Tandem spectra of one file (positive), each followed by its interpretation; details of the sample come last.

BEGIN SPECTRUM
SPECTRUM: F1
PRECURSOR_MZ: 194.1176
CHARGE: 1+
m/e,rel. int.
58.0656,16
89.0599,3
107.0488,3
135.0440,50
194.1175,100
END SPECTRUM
Ion C11H16NO2+, likely [M]+ of C11H16NO2; structure open. Elutes at 280 s.
Annotated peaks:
58.0656 = C3H8N+
107.0488 = C7H7O+ (loss of C4H9NO)
135.0440 = C8H7O2+ (loss of C3H9N)
194.1175 = C11H16NO2+ precursor
Chance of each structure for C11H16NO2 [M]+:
(4-carboxyphenyl)methyl-trimethylazanium, C[N+](C)(C)Cc1ccc(C(=O)O)cc1, p=57%
(3-carboxyphenyl)methyl-trimethylazanium, C[N+](C)(C)Cc1cccc(C(=O)O)c1, p=6%
not listed, p=37%

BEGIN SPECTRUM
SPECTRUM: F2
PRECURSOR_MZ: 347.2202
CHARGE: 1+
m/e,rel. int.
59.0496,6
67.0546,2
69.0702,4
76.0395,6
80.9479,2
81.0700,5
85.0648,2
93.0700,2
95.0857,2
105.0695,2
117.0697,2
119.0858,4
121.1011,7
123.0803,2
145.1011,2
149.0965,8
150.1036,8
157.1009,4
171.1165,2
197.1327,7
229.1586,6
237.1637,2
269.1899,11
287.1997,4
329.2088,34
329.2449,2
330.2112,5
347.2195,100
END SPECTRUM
Best ion formula, uncertain: C21H31O4+. Elutes at 281 s.
Annotated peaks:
59.0496 = C3H7O+
67.0546 = C5H7+
69.0702 = C5H9+
81.0700 = C6H9+
85.0648 = C5H9O+
93.0700 = C7H9+
95.0857 = C7H11+
105.0695 = C8H9+
117.0697 = C9H9+
119.0858 = C9H11+
121.1011 = C9H13+
123.0803 = C8H11O+
145.1011 = C11H13+
149.0965 = C10H13O+
150.1036 = C10H14O+•
157.1009 = C12H13+
171.1165 = C13H15+
197.1327 = C15H17+
229.1586 = C16H21O+
237.1637 = C18H21+
269.1899 = C19H25O+ (loss of C2H6O3)
287.1997 = C19H27O2+ (loss of C2H4O2)
347.2195 = C21H31O4+ precursor
Chance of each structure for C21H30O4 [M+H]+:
Corticosterone, CC12CCC(=O)C=C1CCC1C2C(O)CC2(C)C(C(=O)CO)CCC12, p=26%
not listed, p=74%

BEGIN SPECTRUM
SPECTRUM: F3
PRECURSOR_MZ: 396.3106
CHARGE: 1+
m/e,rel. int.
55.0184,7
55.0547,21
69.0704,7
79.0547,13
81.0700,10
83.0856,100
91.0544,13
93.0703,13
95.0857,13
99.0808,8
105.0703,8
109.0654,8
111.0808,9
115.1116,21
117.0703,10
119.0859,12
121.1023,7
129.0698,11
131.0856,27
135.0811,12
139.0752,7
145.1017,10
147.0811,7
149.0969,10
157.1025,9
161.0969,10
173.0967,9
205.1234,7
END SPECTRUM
Best ion formula, uncertain: C23H42NO4+. Elutes at 285 s.
Annotated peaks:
55.0184 = C3H3O+
55.0547 = C4H7+
69.0704 = C5H9+
79.0547 = C6H7+
81.0700 = C6H9+
83.0856 = C6H11+
91.0544 = C7H7+
93.0703 = C7H9+
95.0857 = C7H11+
99.0808 = C6H11O+
105.0703 = C8H9+
109.0654 = C7H9O+
111.0808 = C7H11O+
115.1116 = C7H15O+
117.0703 = C9H9+
119.0859 = C9H11+
129.0698 = C10H9+
131.0856 = C10H11+
135.0811 = C9H11O+
139.0752 = C8H11O2+
145.1017 = C11H13+
147.0811 = C10H11O+
149.0969 = C10H13O+
161.0969 = C11H13O+
173.0967 = C12H13O+
205.1234 = C13H17O2+

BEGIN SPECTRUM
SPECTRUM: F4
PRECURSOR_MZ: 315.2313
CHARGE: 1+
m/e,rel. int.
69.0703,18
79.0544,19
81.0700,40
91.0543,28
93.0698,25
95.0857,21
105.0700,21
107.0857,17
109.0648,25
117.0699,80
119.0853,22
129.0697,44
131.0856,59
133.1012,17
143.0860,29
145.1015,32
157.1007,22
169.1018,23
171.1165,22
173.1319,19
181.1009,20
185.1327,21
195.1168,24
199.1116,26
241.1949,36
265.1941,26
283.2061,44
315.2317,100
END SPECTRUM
Tentatively the lipid FA 20:5;O methyl ester (C21H32O3, [M+H-H2O]+). Elutes at 285 s.
Annotated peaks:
69.0703 = C5H9+
79.0544 = C6H7+
81.0700 = C6H9+
91.0543 = C7H7+
93.0698 = C7H9+
95.0857 = C7H11+
105.0700 = C8H9+
107.0857 = C8H11+
109.0648 = C7H9O+
117.0699 = C9H9+
119.0853 = C9H11+
129.0697 = C10H9+
131.0856 = C10H11+
133.1012 = C10H13+
143.0860 = C11H11+
145.1015 = C11H13+
157.1007 = C12H13+
169.1018 = C13H13+
171.1165 = C13H15+
173.1319 = C13H17+
185.1327 = C14H17+
199.1116 = C14H15O+
241.1949 = C18H25+ (loss of C3H6O2)
265.1941 = C20H25+ (loss of CH6O2)
283.2061 = C20H27O+ (loss of CH4O)
315.2317 = C21H31O2+ precursor

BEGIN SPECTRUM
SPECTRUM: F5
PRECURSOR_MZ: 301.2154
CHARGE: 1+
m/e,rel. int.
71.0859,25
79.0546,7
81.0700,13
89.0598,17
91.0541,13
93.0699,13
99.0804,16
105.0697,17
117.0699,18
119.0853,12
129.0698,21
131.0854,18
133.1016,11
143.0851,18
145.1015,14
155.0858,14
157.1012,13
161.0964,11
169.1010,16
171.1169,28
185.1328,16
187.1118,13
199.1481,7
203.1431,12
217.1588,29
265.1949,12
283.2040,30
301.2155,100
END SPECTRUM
The ion is C20H29O2+. Elutes at 287 s.
Annotated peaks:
71.0859 = C5H11+
79.0546 = C6H7+
81.0700 = C6H9+
91.0541 = C7H7+
93.0699 = C7H9+
99.0804 = C6H11O+
105.0697 = C8H9+
117.0699 = C9H9+
119.0853 = C9H11+
129.0698 = C10H9+
131.0854 = C10H11+
133.1016 = C10H13+
143.0851 = C11H11+
145.1015 = C11H13+
155.0858 = C12H11+
157.1012 = C12H13+
161.0964 = C11H13O+
169.1010 = C13H13+
171.1169 = C13H15+
185.1328 = C14H17+
187.1118 = C13H15O+
199.1481 = C15H19+
203.1431 = C14H19O+ (loss of C6H10O)
217.1588 = C15H21O+ (loss of C5H8O)
265.1949 = C20H25+ (loss of 2 H2O)
301.2155 = C20H29O2+ precursor

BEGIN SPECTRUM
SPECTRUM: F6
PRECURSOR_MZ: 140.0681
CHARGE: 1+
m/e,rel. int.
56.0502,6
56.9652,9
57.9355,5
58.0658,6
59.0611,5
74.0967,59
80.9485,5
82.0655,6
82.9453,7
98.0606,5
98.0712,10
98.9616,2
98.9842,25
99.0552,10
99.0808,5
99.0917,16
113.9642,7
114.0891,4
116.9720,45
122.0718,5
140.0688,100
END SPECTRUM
Low-mass fragments fit 99.0552 C4H7N2O+, 98.0712 C4H8N3+, 98.0606 C5H8NO+, 58.0658 C3H8N+, 56.0502 C3H6N+. Elutes at 297 s.

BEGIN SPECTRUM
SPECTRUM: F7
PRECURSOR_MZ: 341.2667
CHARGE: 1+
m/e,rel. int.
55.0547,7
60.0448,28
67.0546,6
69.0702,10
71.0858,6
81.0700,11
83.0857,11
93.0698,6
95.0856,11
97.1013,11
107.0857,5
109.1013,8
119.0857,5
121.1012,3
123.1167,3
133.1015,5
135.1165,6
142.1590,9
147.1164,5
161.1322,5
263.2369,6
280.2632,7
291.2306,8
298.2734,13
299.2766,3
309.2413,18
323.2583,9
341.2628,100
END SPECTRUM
Mass differences fit CH4O to 309.2413. Low-mass fragments fit 142.1590 C9H20N+, 135.1165 C10H15+, 133.1015 C10H13+, 123.1167 C9H15+, 121.1012 C9H13+, 119.0857 C9H11+, 109.1013 C8H13+, 107.0857 C8H11+, 97.1013 C7H13+, 95.0856 C7H11+, 93.0698 C7H9+, 83.0857 C6H11+, 81.0700 C6H9+, 71.0858 C5H11+, 69.0702 C5H9+, 67.0546 C5H7+, 60.0448 C2H6NO+, 55.0547 C4H7+. Elutes at 298 s.

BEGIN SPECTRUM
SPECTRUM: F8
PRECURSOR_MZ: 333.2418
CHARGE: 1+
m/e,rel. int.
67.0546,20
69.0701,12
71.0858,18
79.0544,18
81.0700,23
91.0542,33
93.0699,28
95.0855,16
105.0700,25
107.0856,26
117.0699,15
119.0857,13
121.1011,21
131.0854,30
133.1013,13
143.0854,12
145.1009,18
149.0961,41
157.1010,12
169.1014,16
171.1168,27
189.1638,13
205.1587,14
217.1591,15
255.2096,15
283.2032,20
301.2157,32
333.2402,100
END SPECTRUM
Mass differences fit CH4O to 301.2157. Low-mass fragments fit 171.1168 C13H15+, 157.1010 C12H13+, 145.1009 C11H13+, 143.0854 C11H11+, 133.1013 C10H13+, 131.0854 C10H11+, 121.1011 C9H13+, 119.0857 C9H11+, 117.0699 C9H9+, 107.0856 C8H11+, 105.0700 C8H9+, 95.0855 C7H11+, 93.0699 C7H9+, 91.0542 C7H7+, 81.0700 C6H9+, 79.0544 C6H7+, 71.0858 C5H11+, 69.0701 C5H9+, 67.0546 C5H7+. Possible markers: 91.0542 (benzyl or tropylium). Elutes at 300 s.

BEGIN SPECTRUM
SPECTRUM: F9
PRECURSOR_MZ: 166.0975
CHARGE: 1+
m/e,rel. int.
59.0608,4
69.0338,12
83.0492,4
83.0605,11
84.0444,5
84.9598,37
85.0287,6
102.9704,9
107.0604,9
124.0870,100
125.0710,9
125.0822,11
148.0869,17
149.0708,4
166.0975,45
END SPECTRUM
Ion C8H12N3O+, likely [M+H]+ of C8H11N3O; structure open. Elutes at 302 s.
Annotated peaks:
59.0608 = C2H7N2+
69.0338 = C4H5O+ (loss of C4H7N3)
83.0492 = C5H7O+ (loss of C3H5N3)
83.0605 = C4H7N2+ (loss of C4H5NO)
84.0444 = C4H6NO+ (loss of C4H6N2)
107.0604 = C6H7N2+ (loss of C2H5NO)
124.0870 = C6H10N3+ (loss of C2H2O)
125.0710 = C6H9N2O+ (loss of C2H3N)
148.0869 = C8H10N3+ (loss of H2O)
149.0708 = C8H9N2O+ (loss of NH3)
166.0975 = C8H12N3O+ precursor

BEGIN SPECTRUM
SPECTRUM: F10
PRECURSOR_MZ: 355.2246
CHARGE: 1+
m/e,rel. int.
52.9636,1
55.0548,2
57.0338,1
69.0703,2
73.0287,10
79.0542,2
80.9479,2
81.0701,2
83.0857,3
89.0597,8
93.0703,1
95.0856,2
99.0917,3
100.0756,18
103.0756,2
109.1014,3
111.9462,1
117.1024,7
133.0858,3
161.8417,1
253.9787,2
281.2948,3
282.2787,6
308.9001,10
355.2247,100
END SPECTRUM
Best ion formula, uncertain: C23H31O3+. This scan alone may not settle the call. Elutes at 306 s.

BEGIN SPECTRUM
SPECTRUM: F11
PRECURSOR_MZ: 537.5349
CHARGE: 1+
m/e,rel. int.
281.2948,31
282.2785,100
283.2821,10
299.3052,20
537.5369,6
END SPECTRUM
Tentatively N-[2-(hexadecanoylamino)ethyl]hexadecanamide, CCCCCCCCCCCCCCCC(=O)NCCNC(=O)CCCCCCCCCCCCCCC or a related isomer (C34H68N2O2, [M+H]+). Elutes at 307 s.
Annotated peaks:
281.2948 = C18H37N2+
282.2785 = C18H36NO+
299.3052 = C18H39N2O+
537.5369 = C34H69N2O2+ precursor
Chance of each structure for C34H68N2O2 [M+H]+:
N-[2-(hexadecanoylamino)ethyl]hexadecanamide, CCCCCCCCCCCCCCCC(=O)NCCNC(=O)CCCCCCCCCCCCCCC, p=68%
not listed, p=32%

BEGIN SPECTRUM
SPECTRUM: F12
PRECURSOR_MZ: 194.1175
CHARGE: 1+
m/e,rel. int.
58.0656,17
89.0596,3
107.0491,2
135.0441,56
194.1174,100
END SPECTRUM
Ion C11H16NO2+, likely [M]+ of C11H16NO2; structure open. Elutes at 312 s.
Annotated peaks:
58.0656 = C3H8N+
107.0491 = C7H7O+ (loss of C4H9NO)
135.0441 = C8H7O2+ (loss of C3H9N)
194.1174 = C11H16NO2+ precursor
Chance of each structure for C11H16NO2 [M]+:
(4-carboxyphenyl)methyl-trimethylazanium, C[N+](C)(C)Cc1ccc(C(=O)O)cc1, p=57%
(3-carboxyphenyl)methyl-trimethylazanium, C[N+](C)(C)Cc1cccc(C(=O)O)c1, p=6%
not listed, p=37%

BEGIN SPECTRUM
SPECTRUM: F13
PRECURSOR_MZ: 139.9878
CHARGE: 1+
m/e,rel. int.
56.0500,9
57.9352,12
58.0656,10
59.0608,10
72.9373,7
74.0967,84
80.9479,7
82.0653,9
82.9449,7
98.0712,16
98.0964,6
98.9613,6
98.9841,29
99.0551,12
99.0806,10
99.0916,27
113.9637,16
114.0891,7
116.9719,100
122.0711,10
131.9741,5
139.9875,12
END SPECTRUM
Reads as inorganic or metal-containing ion. This scan alone may not settle the call. Elutes at 314 s.

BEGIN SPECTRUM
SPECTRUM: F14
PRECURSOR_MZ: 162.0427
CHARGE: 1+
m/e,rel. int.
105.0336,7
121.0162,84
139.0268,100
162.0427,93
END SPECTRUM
Reads as calcium adduct ion (CaC2H10N4O2+). Elutes at 317 s.

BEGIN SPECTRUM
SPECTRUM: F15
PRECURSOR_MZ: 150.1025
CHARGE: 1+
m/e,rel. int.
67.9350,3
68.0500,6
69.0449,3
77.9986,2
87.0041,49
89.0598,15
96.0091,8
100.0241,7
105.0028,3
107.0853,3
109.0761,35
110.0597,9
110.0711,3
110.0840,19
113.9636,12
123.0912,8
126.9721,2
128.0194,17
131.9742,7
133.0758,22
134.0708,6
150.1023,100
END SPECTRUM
The ion is C8H12N3+. Elutes at 319 s.

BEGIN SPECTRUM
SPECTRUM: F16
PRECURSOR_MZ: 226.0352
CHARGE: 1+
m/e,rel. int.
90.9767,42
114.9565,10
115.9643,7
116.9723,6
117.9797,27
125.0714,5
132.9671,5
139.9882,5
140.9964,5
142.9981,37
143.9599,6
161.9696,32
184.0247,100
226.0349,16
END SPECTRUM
Reads as inorganic or metal-containing ion. This scan alone may not settle the call. Elutes at 320 s.

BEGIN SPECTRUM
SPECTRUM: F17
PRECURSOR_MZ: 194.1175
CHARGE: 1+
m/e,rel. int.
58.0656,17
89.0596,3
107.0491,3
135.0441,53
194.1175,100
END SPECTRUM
Ion C11H16NO2+, likely [M]+ of C11H16NO2; structure open. Elutes at 324 s.
Annotated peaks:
58.0656 = C3H8N+
107.0491 = C7H7O+ (loss of C4H9NO)
135.0441 = C8H7O2+ (loss of C3H9N)
194.1175 = C11H16NO2+ precursor
Chance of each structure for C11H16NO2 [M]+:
(4-carboxyphenyl)methyl-trimethylazanium, C[N+](C)(C)Cc1ccc(C(=O)O)cc1, p=57%
(3-carboxyphenyl)methyl-trimethylazanium, C[N+](C)(C)Cc1cccc(C(=O)O)c1, p=6%
not listed, p=37%

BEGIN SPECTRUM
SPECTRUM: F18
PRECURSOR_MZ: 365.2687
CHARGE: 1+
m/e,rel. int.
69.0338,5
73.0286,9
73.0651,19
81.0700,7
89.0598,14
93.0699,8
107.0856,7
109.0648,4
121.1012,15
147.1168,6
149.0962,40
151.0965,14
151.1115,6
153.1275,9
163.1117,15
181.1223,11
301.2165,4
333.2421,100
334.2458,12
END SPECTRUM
Ion C22H37O4+, likely [M+H]+ of C22H36O4; structure open. Elutes at 324 s.
Annotated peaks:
69.0338 = C4H5O+
73.0286 = C3H5O2+
73.0651 = C4H9O+
81.0700 = C6H9+
93.0699 = C7H9+
107.0856 = C8H11+
109.0648 = C7H9O+
121.1012 = C9H13+
147.1168 = C11H15+
149.0962 = C10H13O+
151.0965 = C6H15O4+
151.1115 = C10H15O+
153.1275 = C10H17O+
163.1117 = C11H15O+
181.1223 = C11H17O2+
301.2165 = C20H29O2+ (loss of C2H8O2)
333.2421 = C21H33O3+ (loss of CH4O)

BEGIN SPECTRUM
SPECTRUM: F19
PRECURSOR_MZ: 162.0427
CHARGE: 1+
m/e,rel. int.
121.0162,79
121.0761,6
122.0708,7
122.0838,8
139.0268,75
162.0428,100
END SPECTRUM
Reads as calcium adduct ion (CaC2H10N4O2+). Elutes at 328 s.

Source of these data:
Source given for the study: environmental samples
Mass spectrometer: Q Exactive
Preparation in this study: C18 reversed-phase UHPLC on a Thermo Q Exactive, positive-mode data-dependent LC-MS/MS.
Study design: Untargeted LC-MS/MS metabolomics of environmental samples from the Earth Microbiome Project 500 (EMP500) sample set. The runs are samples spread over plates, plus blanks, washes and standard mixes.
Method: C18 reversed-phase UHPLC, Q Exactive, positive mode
Study: EMP 500 Metabolomics
Keywords: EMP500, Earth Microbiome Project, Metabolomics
